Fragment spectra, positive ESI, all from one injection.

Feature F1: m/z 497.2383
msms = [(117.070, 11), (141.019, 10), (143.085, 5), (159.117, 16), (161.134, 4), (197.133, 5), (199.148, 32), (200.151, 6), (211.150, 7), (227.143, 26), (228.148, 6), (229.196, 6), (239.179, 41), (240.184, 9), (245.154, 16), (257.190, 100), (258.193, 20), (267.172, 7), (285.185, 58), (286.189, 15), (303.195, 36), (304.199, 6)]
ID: Ion C25H37O10+, likely [M+H]+ of C25H36O10; structure open. (p = 0.88). tR 3.8 min.
Fragment ions: 303.195: C19H27O3+; 285.185: C19H25O2+; 257.190: C18H25O+; 245.154: C16H21O2+; 239.179: C18H23+; 229.196: C17H25+; 227.143: C16H19O+; 199.148: C15H19+; 197.133: C15H17+; 159.117: C12H15+; 143.085: C11H11+; 141.019: C6H5O4+; 117.070: C9H9+

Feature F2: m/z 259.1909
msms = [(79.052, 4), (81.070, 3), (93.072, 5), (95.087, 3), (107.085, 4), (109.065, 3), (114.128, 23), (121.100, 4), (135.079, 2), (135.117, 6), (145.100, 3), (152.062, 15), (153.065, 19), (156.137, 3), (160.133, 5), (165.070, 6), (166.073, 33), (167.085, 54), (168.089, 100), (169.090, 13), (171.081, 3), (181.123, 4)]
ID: Small ions: 114.128 C7H16N+. tR 4.0 min.

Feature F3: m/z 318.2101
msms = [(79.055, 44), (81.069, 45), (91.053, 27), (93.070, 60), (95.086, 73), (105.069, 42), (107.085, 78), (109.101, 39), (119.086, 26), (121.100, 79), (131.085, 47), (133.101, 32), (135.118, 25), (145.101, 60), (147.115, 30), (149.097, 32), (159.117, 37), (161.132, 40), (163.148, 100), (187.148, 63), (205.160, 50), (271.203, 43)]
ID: Ion formula probably C16H32NO3S+. (p = 0.50). tR 4.1 min.
Fragment ions: 187.148: C14H19+; 163.148: C12H19+; 161.132: C12H17+; 159.117: C12H15+; 149.097: C10H13O+; 145.101: C11H13+; 133.101: C10H13+; 131.085: C10H11+; 121.100: C9H13+; 119.086: C9H11+; 109.101: C8H13+; 107.085: C8H11+; 105.069: C8H9+; 95.086: C7H11+; 93.070: C7H9+; 81.069: C6H9+; 79.055: C6H7+

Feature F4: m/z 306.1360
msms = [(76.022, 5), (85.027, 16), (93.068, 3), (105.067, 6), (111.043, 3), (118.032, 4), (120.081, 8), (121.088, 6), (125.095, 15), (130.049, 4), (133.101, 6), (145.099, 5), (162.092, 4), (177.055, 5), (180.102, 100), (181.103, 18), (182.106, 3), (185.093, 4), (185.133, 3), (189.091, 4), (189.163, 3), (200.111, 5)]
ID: Ion formula probably C13H24NO5S+. This scan alone may not settle the call. (p = 0.64). tR 4.1 min.
Fragment ions: 180.102: C10H14NO2+; 177.055: C10H9O3+; 162.092: C10H12NO+; 133.101: C10H13+; 120.081: C8H10N+; 118.032: C4H8NOS+; 85.027: C4H5O2+; 76.022: C2H6NS+

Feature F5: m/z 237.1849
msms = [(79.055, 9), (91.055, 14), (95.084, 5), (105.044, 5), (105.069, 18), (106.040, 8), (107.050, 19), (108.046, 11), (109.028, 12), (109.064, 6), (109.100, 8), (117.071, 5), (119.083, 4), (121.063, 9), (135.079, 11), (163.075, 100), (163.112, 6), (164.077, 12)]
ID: Small ions: 163.112 C11H15O+, 109.028 C6H5O2+, 107.050 C7H7O+. tR 4.2 min.

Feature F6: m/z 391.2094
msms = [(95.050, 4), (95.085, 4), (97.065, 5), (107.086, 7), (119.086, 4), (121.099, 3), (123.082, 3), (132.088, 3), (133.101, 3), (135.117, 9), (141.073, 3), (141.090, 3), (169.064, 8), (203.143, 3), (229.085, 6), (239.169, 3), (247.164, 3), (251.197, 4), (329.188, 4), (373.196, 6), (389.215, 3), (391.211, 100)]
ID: Ion formula probably C20H32NaO6+. (p = 0.67). tR 4.3 min.
Fragment ions: 391.211: C20H32NaO6+ precursor; 251.197: C14H28NaO2+; 203.143: C14H19O+; 141.090: C6H14NaO2+; 135.117: C10H15+; 133.101: C10H13+; 119.086: C9H11+; 107.086: C8H11+; 97.065: C6H9O+; 95.085: C7H11+; 95.050: C6H7O+

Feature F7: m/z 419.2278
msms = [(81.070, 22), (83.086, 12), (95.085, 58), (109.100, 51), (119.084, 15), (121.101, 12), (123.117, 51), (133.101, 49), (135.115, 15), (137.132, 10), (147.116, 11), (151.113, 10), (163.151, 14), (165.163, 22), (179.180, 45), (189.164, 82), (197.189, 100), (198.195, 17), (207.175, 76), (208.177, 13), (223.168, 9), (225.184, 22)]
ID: Ion C20H35O9+, likely [M+H]+ of C20H34O9; structure open. (p = 0.84). tR 4.4 min.
Fragment ions: 225.184: C14H25O2+; 207.175: C14H23O+; 197.189: C13H25O+; 189.164: C14H21+; 179.180: C13H23+; 165.163: C12H21+; 137.132: C10H17+; 133.101: C10H13+; 123.117: C9H15+; 121.101: C9H13+; 109.100: C8H13+; 95.085: C7H11+; 83.086: C6H11+; 81.070: C6H9+

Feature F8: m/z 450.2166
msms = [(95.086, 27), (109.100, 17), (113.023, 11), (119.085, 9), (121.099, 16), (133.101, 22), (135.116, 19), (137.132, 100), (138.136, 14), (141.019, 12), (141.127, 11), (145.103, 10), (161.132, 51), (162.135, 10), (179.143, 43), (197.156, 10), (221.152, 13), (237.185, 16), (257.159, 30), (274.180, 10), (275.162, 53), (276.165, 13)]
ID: Small ions: 161.132 C12H17+, 141.019 C6H5O4+, 137.132 C10H17+, 135.116 C10H15+, 133.101 C10H13+, 119.085 C9H11+. tR 4.4 min.

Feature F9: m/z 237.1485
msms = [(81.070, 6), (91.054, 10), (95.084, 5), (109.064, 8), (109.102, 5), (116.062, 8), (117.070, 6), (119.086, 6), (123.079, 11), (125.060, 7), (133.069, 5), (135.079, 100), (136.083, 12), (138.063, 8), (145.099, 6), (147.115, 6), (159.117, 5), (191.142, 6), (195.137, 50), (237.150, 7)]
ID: Composition C14H21O3+; not identified further. This scan alone may not settle the call. tR 4.5 min.

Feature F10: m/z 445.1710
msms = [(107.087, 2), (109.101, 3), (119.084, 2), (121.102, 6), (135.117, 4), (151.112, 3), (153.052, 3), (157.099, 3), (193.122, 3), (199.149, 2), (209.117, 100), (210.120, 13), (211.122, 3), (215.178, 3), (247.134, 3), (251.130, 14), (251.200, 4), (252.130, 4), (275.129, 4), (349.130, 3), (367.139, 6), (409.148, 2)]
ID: Ion C20H29O11+, likely [M+H]+ of C20H28O11; structure open. (p = 0.83). tR 4.7 min.
Candidates for C20H28O11 [M+H]+, with the chance of each: CCCCCc1oc(CCC(=O)OC2OC(C(=O)O)C(O)C(O)C2O)c(C(=O)O)c1C (in silico) 11%; other 89%
Fragment ions: 367.139: C18H23O8+; 275.129: C16H19O4+; 251.200: C16H27O2+; 209.117: C12H17O3+; 121.102: C9H13+

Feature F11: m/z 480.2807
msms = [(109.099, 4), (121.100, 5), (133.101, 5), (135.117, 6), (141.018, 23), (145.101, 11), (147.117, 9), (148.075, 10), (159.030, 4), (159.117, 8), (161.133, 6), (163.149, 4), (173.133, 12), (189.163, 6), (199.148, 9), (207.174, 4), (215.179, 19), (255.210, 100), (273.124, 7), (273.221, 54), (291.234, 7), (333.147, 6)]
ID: Ion formula probably C22H42NO10+. This scan alone may not settle the call. (p = 0.70). tR 4.7 min.
Fragment ions: 273.221: C19H29O+; 255.210: C19H27+; 215.179: C16H23+; 199.148: C15H19+; 173.133: C13H17+; 161.133: C12H17+; 159.117: C12H15+; 147.117: C11H15+; 145.101: C11H13+; 141.018: C6H5O4+; 135.117: C10H15+; 133.101: C10H13+

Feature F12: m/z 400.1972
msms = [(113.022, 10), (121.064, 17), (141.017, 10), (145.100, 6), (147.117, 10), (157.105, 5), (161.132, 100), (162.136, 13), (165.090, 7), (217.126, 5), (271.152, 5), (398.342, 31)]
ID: Likely CC(C)Cc1ccc(C(C)C(=O)OC2OC(C(=O)O)C(O)C(O)C2O)cc1 or a close isomer (C19H26O8, [M+NH4]+). Class: Organooxygen compounds. (p = 0.71). tR 4.8 min.
Candidates for C19H26O8 [M+NH4]+, with the chance of each: CC(C)Cc1ccc(C(C)C(=O)OC2OC(C(=O)O)C(O)C(O)C2O)cc1 71%; other 29%
Fragment ions: 165.090: C10H13O2+; 161.132: C12H17+; 147.117: C11H15+; 141.017: C6H5O4+; 121.064: C8H9O+

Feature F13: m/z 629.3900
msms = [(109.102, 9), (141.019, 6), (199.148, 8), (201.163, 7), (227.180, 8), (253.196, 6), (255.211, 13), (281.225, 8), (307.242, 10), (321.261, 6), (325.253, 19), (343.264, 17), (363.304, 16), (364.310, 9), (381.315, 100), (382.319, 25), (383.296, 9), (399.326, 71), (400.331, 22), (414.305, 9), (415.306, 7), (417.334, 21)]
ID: Ion C33H57O11+, likely [M+H]+ of C33H56O11; structure open. tR 4.9 min.

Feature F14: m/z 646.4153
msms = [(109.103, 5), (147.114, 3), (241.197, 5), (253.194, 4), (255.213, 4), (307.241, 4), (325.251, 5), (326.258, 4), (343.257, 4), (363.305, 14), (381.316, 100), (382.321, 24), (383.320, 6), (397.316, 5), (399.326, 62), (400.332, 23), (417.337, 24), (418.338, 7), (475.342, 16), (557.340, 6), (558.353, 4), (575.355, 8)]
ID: Ion C33H60NO11+, likely [M+NH4]+ of C33H56O11; structure open. tR 4.9 min.

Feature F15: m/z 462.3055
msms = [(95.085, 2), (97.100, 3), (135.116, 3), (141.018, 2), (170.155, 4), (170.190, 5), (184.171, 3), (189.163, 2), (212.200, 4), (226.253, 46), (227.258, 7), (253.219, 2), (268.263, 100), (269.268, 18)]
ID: Small ions: 170.190 C11H24N+. Ranked ion formulas (unconfirmed): C23H44NO8+ (58% of fragment height). tR 4.9 min.

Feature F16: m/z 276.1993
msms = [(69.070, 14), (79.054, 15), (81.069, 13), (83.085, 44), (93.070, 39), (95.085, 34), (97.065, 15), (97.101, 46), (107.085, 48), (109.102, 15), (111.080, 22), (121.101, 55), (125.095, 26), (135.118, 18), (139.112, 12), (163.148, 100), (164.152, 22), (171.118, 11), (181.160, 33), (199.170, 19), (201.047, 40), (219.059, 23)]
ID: Ranked ion formulas (unconfirmed): C14H30NO2S+ (76% of fragment height). If right, neutral C14H29NO2S, [M+H]+. If C14H30NO2S+: peaks explained: 199.170 C12H23O2+, 163.148 C12H19+, 139.112 C9H15O+, 135.118 C10H15+, 125.095 C8H13O+, 121.101 C9H13+, 111.080 C7H11O+, 109.102 C8H13+, 107.085 C8H11+, 97.101 C7H13+, 97.065 C6H9O+, 95.085 C7H11+, 93.070 C7H9+, 83.085 C6H11+, 81.069 C6H9+, 79.054 C6H7+, 69.070 C5H9+. tR 5.0 min.

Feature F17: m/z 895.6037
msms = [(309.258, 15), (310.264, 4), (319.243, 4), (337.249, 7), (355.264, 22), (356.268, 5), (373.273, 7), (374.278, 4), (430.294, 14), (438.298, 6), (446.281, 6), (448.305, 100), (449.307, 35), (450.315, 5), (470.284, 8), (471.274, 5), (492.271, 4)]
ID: Ion formula probably C52H83N2O10+. (p = 0.89). tR 5.0 min.
Fragment ions: 471.274: C28H39O6+; 470.284: C35H36N+; 450.315: C33H40N+; 448.305: C26H42NO5+; 438.298: C28H40NO3+; 430.294: C26H40NO4+; 373.273: C24H37O3+; 355.264: C24H35O2+; 337.249: C19H33N2O3+; 319.243: C24H31+; 309.258: C23H33+

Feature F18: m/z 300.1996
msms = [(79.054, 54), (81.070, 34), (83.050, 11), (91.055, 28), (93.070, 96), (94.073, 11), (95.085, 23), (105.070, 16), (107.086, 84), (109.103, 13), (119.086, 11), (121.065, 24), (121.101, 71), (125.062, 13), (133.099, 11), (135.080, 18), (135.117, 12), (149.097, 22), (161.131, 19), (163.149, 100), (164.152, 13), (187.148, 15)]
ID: Ion formula probably C16H30NO2S+. (p = 0.65). tR 5.0 min.
Fragment ions: 187.148: C14H19+; 163.149: C12H19+; 135.117: C10H15+; 135.080: C9H11O+; 121.101: C9H13+; 121.065: C8H9O+; 119.086: C9H11+; 107.086: C8H11+; 105.070: C8H9+; 95.085: C7H11+; 93.070: C7H9+; 91.055: C7H7+; 83.050: C5H7O+; 81.070: C6H9+; 79.054: C6H7+

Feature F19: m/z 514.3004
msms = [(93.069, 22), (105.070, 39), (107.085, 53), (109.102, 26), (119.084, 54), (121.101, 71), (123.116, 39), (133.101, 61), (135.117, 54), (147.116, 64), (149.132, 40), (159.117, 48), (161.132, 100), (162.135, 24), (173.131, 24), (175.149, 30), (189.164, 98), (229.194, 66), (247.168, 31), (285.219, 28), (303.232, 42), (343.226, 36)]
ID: Small ions: 161.132 C12H17+, 159.117 C12H15+, 149.132 C11H17+, 147.116 C11H15+, 135.117 C10H15+, 133.101 C10H13+, 121.101 C9H13+, 109.102 C8H13+, 107.085 C8H11+, 105.070 C8H9+. tR 5.2 min.

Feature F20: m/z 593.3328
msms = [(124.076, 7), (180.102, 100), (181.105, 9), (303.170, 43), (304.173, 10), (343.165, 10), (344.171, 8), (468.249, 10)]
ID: Tentatively Urobilinogen, CCC1=C(C)C(Cc2[nH]c(Cc3[nH]c(CC4NC(=O)C(C)=C4CC)c(C)c3CCC(=O)O)c(CCC(=O)O)c2C)NC1=O (C33H44N4O6, [M+H]+). Class: Tetrapyrroles and derivatives. (p = 0.65). tR 5.3 min.
Candidates for C33H44N4O6 [M+H]+, with the chance of each: Urobilinogen, CCC1=C(C)C(Cc2[nH]c(Cc3[nH]c(CC4NC(=O)C(C)=C4CC)c(C)c3CCC(=O)O)c(CCC(=O)O)c2C)NC1=O 65%; CCC1=C(C)C(Cc2[nH]c(Cc3[nH]c(CC4NC(=O)C(CC)=C4C)c(C)c3CCC(=O)O)c(CCC(=O)O)c2C)NC1=O 6%; other 29%
Fragment ions: 468.249: C26H34N3O5+; 343.165: C19H23N2O4+; 303.170: C17H23N2O3+; 180.102: C10H14NO2+; 124.076: C7H10NO+

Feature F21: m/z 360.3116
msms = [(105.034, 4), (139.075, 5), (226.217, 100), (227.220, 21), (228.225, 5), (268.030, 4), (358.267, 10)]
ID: Ion formula probably C20H42NO4+. (p = 0.60). tR 6.4 min.
Candidates for C20H41NO4 [M+H]+, with the chance of each: N-[2-[2-(2-hydroxypropoxy)propoxy]ethyl]dodecanamide, CCCCCCCCCCCC(=O)NCCOCC(C)OCC(C)O 13%; other 87%
Fragment ions: 226.217: C14H28NO+; 139.075: C8H11O2+; 105.034: C7H5O+

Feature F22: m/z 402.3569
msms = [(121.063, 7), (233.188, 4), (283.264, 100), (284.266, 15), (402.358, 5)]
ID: Tentatively 2-hexadecanoyloxyethyl-bis(2-hydroxyethyl)-methylazanium, CCCCCCCCCCCCCCCC(=O)OCC[N+](C)(CCO)CCO or a related isomer (C23H48NO4, [M]+). This scan alone may not settle the call. (p = 0.62). tR 6.8 min.
Candidates, with the chance of each: 2-hexadecanoyloxyethyl-bis(2-hydroxyethyl)-methylazanium, CCCCCCCCCCCCCCCC(=O)OCC[N+](C)(CCO)CCO as [M]+ 62%; 2-[2-[2-(methylamino)ethoxy]ethoxy]ethyl hexadecanoate, CCCCCCCCCCCCCCCC(=O)OCCOCCOCCNC as [M+H]+ 3%; other 35%
Fragment ions: 402.358: C23H48NO4+ precursor; 283.264: C18H35O2+

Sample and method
Source: Homo sapiens
MS platform: maXis
Sample: material: urine; treatment: storage in freezer for 1 month
Project: Urine Storage Study 5.16.22
Keywords: Human, Urine, Metabolomics, Storage Study
Repository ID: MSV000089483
